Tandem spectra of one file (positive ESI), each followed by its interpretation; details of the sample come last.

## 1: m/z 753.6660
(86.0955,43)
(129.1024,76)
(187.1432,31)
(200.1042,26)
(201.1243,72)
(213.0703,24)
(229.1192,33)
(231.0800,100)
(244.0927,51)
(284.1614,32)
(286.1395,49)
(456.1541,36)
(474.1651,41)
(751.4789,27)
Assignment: Small ions: 86.0955 C5H12N+. Often a marker: 86.0955 (leucine or isoleucine immonium); isomers are possible. No confident formula. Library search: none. Retention time: 6.3 min.

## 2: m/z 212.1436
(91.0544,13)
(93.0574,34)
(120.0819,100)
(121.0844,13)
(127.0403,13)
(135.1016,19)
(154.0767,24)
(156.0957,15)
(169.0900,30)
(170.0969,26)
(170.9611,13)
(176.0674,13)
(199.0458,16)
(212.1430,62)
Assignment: Likely formula C15H17N ([M+H]+, ion C15H18N+). Retention time: 7.0 min.

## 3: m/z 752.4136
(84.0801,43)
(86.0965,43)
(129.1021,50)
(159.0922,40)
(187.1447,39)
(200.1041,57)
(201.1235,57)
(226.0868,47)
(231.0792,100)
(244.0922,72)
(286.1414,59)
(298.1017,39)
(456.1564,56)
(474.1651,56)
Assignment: Small ions: 86.0965 C5H12N+, 84.0801 C5H10N+. Often a marker: 86.0965 (leucine or isoleucine immonium), 84.0801 (lysine or pipecolate immonium); isomers are possible. No confident formula. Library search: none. Retention time: 8.3 min.

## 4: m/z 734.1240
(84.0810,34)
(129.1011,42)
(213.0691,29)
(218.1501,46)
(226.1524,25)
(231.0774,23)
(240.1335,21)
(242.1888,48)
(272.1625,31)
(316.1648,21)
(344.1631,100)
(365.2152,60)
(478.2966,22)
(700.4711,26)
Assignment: Small ions: 84.0810 C5H10N+. Often a marker: 84.0810 (lysine or pipecolate immonium); isomers are possible. No confident formula. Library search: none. Retention time: 7.9 min.

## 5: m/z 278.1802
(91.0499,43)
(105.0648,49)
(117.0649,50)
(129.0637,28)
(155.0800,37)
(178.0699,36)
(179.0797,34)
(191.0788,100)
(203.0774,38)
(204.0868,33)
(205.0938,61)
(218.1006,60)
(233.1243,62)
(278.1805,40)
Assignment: Small ions: 117.0649 C4H9N2O2+, 105.0648 C3H9N2O2+. No confident formula. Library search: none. Retention time: 9.8 min.

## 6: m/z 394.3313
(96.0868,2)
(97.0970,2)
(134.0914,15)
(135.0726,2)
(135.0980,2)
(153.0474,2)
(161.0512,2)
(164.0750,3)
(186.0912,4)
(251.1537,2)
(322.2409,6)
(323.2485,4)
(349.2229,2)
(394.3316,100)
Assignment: Ion formula probably C24H44NO3+. Retention time: 9.9 min.

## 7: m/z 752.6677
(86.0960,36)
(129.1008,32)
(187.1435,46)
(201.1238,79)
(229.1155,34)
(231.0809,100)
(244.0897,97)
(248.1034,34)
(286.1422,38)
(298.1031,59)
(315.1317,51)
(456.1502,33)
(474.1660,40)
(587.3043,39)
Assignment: Small ions: 86.0960 C5H12N+. Often a marker: 86.0960 (leucine or isoleucine immonium); isomers are possible. No confident formula. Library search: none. Retention time: 8.2 min.

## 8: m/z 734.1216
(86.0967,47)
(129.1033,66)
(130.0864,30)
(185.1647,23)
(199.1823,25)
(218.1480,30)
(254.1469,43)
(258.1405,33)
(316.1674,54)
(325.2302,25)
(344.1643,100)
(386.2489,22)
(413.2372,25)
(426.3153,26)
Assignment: Small ions: 129.1033 C6H13N2O+, 86.0967 C5H12N+. Often a marker: 86.0967 (leucine or isoleucine immonium); isomers are possible. No confident formula. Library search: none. Retention time: 6.8 min.

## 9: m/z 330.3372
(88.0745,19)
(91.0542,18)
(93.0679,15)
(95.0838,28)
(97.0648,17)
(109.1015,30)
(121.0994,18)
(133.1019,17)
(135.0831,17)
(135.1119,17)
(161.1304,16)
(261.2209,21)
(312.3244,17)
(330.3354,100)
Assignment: Ion formula probably C20H44NO2+. This scan alone may not settle the call. Much of the strong signal is not assigned to this ion. Retention time: 6.5 min.

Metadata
Organism: Mus musculus
Mass spectrometer: maXis
This injection: time: day of treatment: d1; method: C18 reverse phase, positive ESI LC-MS/MS; material: feces; treatment stage: Treatment; treatment: HMO in drinking water
Tags: Metabolomics
